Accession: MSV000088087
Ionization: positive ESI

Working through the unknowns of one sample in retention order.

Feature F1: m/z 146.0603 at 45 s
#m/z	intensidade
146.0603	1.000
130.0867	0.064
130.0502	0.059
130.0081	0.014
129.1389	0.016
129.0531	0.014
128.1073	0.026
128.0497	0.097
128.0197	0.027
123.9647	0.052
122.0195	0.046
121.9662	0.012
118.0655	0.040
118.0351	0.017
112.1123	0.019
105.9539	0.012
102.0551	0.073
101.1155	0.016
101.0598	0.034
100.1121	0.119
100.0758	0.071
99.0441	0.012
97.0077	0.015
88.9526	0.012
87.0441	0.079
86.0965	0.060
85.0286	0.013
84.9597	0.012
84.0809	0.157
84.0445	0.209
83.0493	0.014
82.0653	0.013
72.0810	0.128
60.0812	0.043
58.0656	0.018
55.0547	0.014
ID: Composition C9H8NO+; not identified further. A better scan would help confirm this.

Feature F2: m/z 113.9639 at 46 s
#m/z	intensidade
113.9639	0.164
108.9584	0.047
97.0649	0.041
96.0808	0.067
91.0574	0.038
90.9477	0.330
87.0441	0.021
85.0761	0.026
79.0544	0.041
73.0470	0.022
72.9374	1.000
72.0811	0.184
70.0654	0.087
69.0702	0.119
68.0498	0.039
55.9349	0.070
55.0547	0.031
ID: Likely iron adduct ion: FeC2H4NO+.

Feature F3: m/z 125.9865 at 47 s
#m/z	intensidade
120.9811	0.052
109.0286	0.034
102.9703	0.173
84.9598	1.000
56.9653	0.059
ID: Likely calcium adduct ion: CaC3H4NO2+.

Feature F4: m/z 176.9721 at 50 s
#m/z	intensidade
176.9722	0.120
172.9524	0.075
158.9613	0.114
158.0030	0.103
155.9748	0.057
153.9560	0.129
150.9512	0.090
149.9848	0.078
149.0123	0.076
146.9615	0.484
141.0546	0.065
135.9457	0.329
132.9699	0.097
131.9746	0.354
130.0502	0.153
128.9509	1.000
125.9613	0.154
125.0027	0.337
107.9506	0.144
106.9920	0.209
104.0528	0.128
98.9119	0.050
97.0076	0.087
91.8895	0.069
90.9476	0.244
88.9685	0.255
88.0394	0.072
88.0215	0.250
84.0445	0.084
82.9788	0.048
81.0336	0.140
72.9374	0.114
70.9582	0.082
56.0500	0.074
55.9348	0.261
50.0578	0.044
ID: Likely inorganic or metal-containing ion.

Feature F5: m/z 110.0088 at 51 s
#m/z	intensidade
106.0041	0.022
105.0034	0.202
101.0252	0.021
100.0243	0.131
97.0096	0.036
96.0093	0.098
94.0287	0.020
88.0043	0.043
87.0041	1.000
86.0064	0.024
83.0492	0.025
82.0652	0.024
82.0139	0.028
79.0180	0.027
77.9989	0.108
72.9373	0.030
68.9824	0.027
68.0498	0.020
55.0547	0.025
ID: Likely magnesium adduct ion: MgC3H4NO2+.

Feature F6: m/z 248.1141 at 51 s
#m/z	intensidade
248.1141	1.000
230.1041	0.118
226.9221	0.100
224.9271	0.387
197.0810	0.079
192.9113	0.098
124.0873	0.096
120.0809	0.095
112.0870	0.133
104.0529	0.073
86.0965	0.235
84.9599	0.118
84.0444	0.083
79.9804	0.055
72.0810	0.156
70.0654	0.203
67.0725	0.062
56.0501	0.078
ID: Ion formula probably C11H14N5O2+. A better scan would help confirm this.

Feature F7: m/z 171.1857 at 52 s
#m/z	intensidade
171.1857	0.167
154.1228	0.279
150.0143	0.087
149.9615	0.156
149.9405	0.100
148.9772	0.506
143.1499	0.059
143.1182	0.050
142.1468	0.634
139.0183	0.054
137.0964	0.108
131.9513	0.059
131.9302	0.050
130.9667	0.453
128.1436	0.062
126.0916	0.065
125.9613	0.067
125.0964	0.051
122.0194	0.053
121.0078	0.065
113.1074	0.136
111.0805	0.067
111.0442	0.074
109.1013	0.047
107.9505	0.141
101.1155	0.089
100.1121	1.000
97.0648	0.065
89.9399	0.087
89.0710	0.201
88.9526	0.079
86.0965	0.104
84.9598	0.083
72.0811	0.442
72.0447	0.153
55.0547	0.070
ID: C10H23N2+; most likely C10H22N2 as [M+H]+. No structure assigned.
Peak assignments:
55.0547 C4H7+
72.0811 C4H10N+
86.0965 C5H12N+
100.1121 C6H14N+
113.1074 C6H13N2+
128.1436 C8H18N+
171.1857 C10H23N2+ precursor

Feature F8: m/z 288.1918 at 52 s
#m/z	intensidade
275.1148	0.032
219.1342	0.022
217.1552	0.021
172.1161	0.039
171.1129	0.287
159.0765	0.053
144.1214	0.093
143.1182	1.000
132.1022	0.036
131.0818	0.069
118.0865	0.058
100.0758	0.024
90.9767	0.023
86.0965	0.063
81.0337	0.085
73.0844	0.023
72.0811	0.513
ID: [M+H]+ of C13H25N3O4; a weak lead is Ala-Val-Val, CC(N)C(=O)NC(C(=O)NC(C(=O)O)C(C)C)C(C)C or something close to it.
Structure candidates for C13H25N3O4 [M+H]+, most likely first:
Ala-Val-Val, CC(N)C(=O)NC(C(=O)NC(C(=O)O)C(C)C)C(C)C (0.62)
none of these (0.38)
Peak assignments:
72.0811 C4H10N+
81.0337 C5H5O+
86.0965 C5H12N+
118.0865 C5H12NO2+
131.0818 C5H11N2O2+
143.1182 C7H15N2O+
159.0765 C6H11N2O3+
171.1129 C8H15N2O2+

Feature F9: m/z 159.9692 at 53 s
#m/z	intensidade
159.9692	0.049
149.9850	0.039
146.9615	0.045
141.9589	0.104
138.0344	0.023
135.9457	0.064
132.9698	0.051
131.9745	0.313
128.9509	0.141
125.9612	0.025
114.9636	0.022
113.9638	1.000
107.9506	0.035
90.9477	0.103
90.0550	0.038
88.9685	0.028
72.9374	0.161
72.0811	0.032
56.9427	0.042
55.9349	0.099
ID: Likely inorganic or metal-containing ion.

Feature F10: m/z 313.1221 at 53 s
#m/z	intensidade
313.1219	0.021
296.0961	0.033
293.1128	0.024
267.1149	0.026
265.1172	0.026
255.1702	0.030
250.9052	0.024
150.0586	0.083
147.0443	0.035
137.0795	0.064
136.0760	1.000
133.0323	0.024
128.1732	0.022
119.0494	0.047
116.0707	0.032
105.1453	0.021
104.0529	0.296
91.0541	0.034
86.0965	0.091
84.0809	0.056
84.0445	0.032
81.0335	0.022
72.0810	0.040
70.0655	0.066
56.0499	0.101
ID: [M+H]+ of C14H20N2O4S; probably Methionyl-tyrosine, CSCCC(N)C(=O)NC(Cc1ccc(O)cc1)C(=O)O or a near isomer. Class: Carboxylic acids and derivatives.
Structure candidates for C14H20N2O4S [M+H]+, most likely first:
Methionyl-tyrosine, CSCCC(N)C(=O)NC(Cc1ccc(O)cc1)C(=O)O (0.72)
Tyr-Met, CSCCC(NC(=O)C(N)Cc1ccc(O)cc1)C(=O)O (0.03)
none of these (0.25)
Peak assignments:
56.0499 C3H6N+
70.0655 C4H8N+
72.0810 C4H10N+
84.0809 C5H10N+
86.0965 C5H12N+
104.0529 C4H10NS+
119.0494 C8H7O+
136.0760 C8H10NO+
150.0586 C5H12NO2S+
313.1219 C14H21N2O4S+ precursor

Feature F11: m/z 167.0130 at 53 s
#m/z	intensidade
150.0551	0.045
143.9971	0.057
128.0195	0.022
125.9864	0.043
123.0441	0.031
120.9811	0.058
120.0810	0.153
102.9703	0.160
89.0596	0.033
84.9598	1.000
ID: Likely calcium adduct ion: CaC5H7N2O2+.

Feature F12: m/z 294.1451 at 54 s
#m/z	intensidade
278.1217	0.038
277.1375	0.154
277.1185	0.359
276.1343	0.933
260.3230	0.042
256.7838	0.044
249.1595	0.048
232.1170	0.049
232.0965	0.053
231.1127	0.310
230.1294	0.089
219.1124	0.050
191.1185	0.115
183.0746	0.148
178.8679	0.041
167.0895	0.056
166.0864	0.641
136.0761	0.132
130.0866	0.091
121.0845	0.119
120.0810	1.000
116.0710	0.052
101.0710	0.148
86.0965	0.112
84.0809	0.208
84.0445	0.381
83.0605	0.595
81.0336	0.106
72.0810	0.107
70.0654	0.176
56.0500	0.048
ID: [M+H]+ of C14H19N3O4; a weak lead is Gln-Phe, NC(=O)CCC(N)C(=O)NC(Cc1ccccc1)C(=O)O or something close to it. Class: Carboxylic acids and derivatives.
Structure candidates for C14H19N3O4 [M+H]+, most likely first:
Gln-Phe, NC(=O)CCC(N)C(=O)NC(Cc1ccccc1)C(=O)O (0.67)
none of these (0.33)
Peak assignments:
56.0500 C3H6N+
70.0654 C4H8N+
72.0810 C4H10N+
81.0336 C5H5O+
83.0605 C4H7N2+
84.0445 C4H6NO+
84.0809 C5H10N+
86.0965 C5H12N+
101.0710 C4H9N2O+
116.0710 C5H10NO2+
120.0810 C8H10N+
130.0866 C6H12NO2+
136.0761 C8H10NO+
166.0864 C9H12NO2+
191.1185 C11H15N2O+
219.1124 C12H15N2O2+
230.1294 C13H16N3O+
231.1127 C13H15N2O2+
232.0965 C13H14NO3+
276.1343 C14H18N3O3+
277.1185 C14H17N2O4+

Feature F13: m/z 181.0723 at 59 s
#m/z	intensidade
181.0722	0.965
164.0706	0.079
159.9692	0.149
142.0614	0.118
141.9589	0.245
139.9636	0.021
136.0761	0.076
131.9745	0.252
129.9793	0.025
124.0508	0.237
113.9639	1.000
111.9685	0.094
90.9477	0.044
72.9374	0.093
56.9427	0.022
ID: Composition C7H9N4O2+; not identified further. Much of the strong signal is not assigned to this ion.

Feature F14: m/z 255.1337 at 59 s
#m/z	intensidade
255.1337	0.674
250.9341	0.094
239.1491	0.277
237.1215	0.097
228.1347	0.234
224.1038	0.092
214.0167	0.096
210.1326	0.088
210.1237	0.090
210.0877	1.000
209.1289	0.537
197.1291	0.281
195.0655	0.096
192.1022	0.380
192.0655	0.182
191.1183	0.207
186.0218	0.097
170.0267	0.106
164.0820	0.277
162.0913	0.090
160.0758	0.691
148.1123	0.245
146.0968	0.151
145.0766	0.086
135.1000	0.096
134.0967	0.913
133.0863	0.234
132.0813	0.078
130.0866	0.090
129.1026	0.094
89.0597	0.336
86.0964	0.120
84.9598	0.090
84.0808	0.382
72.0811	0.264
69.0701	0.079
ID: Ion formula probably C12H19N2O4+.
Peak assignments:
69.0701 C5H9+
72.0811 C4H10N+
84.0808 C5H10N+
86.0964 C5H12N+
89.0597 C4H9O2+
129.1026 C6H13N2O+
130.0866 C6H12NO2+
132.0813 C9H10N+
133.0863 C6H13O3+
134.0967 C9H12N+
145.0766 C9H9N2+
146.0968 C10H12N+
148.1123 C10H14N+
160.0758 C10H10NO+
162.0913 C10H12NO+
191.1183 C11H15N2O+
192.0655 C10H10NO3+
192.1022 C11H14NO2+
195.0655 C10H11O4+
197.1291 C10H17N2O2+
209.1289 C11H17N2O2+
255.1337 C12H19N2O4+ precursor

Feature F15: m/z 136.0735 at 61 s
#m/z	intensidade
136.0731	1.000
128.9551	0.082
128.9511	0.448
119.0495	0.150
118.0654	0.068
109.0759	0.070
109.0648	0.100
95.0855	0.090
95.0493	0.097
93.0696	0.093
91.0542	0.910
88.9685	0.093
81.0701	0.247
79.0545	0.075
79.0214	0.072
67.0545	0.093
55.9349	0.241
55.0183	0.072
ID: By mass alone: 93.0696 C7H9+, 81.0701 C6H9+, 67.0545 C5H7+, 55.0183 C3H3O+.

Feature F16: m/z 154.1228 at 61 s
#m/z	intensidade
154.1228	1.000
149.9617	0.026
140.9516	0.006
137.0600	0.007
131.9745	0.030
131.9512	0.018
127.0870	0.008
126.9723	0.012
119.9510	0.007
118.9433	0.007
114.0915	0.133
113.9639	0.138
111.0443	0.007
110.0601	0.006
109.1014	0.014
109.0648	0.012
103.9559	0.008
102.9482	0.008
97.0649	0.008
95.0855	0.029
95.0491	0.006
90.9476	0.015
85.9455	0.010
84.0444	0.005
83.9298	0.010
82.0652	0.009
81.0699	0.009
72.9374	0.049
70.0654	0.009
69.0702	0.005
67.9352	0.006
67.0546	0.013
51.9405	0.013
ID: Ion formula probably C9H16NO+.
